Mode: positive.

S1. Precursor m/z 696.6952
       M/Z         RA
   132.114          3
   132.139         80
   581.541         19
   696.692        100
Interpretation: By mass alone: 132.139 C7H18NO+. Candidate ion formulas, none certain: C48H90NO+, score 0.18. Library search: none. Retention 7.7 min.

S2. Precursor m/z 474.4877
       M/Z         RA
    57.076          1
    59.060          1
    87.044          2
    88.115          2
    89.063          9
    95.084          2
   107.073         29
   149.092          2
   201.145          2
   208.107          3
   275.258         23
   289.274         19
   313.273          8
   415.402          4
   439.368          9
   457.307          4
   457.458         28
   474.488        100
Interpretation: Ion formula probably C29H64NO3+. Retention 7.7 min.
Peak formulas, by exact mass: 474.488: C29H64NO3+ (precursor); 457.458: C29H61O3+; 289.274: C17H37O3+; 275.258: C16H35O3+; 95.084: C7H11+; 87.044: C4H7O2+
Chance of each structure for C29H60O3 [M+NH4]+: 1-[2-(2-dodecoxyethoxy)ethoxy]tridecane, CCCCCCCCCCCCCOCCOCCOCCCCCCCCCCCC (0.30); CCCCCCCCCCCCCCCCCCCCCCCCCOCCOCCO (in silico) (0.03); something else (0.67)

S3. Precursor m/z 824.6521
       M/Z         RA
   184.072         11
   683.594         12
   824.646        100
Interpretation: Likely formula C48H90NO7P ([M+H]+, ion C48H91NO7P+). Retention 7.8 min.
Peak formulas, by exact mass: 824.646: C48H91NO7P+ (precursor); 184.072: C5H15NO4P+

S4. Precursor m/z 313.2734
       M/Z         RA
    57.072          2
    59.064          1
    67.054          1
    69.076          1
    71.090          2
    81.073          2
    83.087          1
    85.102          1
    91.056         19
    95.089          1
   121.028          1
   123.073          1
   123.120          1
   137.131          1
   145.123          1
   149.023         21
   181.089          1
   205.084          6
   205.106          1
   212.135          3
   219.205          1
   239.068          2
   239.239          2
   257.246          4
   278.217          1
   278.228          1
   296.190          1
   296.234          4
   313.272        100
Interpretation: Ion formula probably C19H37O3+. Possibly formed in the source. Retention 7.9 min.

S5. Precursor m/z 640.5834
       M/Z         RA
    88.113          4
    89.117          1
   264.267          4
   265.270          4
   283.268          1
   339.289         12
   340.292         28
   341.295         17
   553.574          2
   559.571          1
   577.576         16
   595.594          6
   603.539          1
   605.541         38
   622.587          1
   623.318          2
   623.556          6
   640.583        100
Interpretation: The ion is C39H78NO5+. Retention 7.9 min.

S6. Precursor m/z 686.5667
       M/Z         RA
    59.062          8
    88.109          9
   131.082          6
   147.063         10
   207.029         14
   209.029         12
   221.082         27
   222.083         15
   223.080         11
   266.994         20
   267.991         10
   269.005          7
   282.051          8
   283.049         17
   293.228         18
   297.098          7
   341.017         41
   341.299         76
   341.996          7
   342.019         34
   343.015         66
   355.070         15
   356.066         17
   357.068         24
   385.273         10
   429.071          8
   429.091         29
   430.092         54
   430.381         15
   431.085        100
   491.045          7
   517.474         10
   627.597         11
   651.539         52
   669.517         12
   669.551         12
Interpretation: The ion is C43H76NO5+. Retention 8.0 min.

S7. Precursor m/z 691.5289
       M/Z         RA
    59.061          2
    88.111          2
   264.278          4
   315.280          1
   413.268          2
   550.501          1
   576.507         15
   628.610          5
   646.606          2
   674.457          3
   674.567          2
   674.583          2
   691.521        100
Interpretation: The ion is C43H72NaO5+. Another ion of the same compound would help confirm this. Retention 8.0 min.

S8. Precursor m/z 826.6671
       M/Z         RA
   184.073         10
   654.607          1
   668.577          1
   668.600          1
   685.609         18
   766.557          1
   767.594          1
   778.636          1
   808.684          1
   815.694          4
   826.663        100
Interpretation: Likely formula C48H92NO7P ([M+H]+, ion C48H93NO7P+). Retention 8.1 min.
Peak formulas, by exact mass: 826.663: C48H93NO7P+ (precursor); 767.594: C45H84O7P+; 184.073: C5H15NO4P+

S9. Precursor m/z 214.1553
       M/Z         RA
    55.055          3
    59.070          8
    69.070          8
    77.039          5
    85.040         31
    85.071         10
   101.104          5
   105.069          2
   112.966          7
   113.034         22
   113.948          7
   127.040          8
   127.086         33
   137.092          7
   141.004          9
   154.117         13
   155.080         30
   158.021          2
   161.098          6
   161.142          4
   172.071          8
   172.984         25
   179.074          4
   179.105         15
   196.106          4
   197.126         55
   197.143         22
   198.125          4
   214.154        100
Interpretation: Ion formula probably C10H20N3O2+. The call may need more than this one scan. Retention 8.1 min.

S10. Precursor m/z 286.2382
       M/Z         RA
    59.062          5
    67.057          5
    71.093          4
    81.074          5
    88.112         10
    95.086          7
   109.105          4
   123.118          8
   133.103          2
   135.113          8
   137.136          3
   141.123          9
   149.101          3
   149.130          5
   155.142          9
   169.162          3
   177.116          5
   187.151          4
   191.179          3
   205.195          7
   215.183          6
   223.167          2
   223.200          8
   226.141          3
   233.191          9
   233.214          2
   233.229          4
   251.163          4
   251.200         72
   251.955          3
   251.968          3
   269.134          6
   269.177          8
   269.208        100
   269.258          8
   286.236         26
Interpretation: Likely formula C16H28O3 ([M+NH4]+, ion C16H32NO3+). Retention 8.2 min.
Peak formulas, by exact mass: 286.236: C16H32NO3+ (precursor); 269.208: C16H29O3+; 251.200: C16H27O2+; 233.191: C16H25O+; 205.195: C15H25+; 155.142: C10H19O+; 123.118: C9H15+; 95.086: C7H11+

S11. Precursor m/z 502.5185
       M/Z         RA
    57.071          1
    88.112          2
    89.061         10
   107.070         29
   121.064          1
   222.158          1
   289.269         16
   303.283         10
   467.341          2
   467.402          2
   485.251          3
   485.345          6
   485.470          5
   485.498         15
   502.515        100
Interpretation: By mass alone: 107.070 C4H11O3+, 88.112 C5H14N+. No formula scored well. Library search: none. Retention 8.3 min.

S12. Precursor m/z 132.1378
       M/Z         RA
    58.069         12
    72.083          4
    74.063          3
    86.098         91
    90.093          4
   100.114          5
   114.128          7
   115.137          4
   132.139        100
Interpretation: The ion is C7H18NO+. This scan alone may not settle the call. Much of the strong signal is not assigned to this ion. Retention 8.3 min.

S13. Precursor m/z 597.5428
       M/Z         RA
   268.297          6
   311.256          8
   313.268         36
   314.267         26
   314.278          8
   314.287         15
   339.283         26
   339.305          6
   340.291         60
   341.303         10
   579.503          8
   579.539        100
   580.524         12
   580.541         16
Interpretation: The ion is C37H73O5+. This scan alone may not settle the call. Retention 8.4 min.

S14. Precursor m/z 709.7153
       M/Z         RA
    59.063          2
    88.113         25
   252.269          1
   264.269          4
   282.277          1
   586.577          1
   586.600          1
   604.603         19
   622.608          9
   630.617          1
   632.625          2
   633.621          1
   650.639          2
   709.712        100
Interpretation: By mass alone: 88.113 C5H14N+. Candidate ion formulas, none certain: C45H93N2O3+, score 0.14. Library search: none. Retention 8.4 min.

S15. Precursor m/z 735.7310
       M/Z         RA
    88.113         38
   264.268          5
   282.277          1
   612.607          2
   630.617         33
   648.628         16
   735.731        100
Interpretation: By mass alone: 88.113 C5H14N+. Candidate ion formulas, none certain: C47H95N2O3+, score 0.12. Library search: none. Retention 8.4 min.

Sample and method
Run type: pooled QC
Title: Metabolomics Workbench ST000819 - GNPS - Looking for changes in lipid levels with knock out of ACADM (shACADM) (part II)
Keywords: Metabolomics Workbench, ST000819, MS analysis
